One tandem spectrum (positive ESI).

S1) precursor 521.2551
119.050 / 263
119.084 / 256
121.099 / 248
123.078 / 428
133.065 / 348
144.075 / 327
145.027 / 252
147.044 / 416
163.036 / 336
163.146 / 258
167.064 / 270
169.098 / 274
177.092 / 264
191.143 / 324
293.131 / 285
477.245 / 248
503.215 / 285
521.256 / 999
By mass alone: 144.075 C5H10N3O2+. Eluted at 4.5 min.

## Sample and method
Organism or sample type: Oldenlandia diffusa
Instrument: 6545 Q-TOF LC/MS
Preparation in this study: 50% ethanol extract; LC-Q-TOF (Agilent 6545), positive ion mode, data-dependent acquisition.
Sample metadata: material: herbal medicine (traditional Chinese medicine) extract; extract: 50% ethanol
Project: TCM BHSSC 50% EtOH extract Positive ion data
Keywords: TCM, 50% EtOH extract
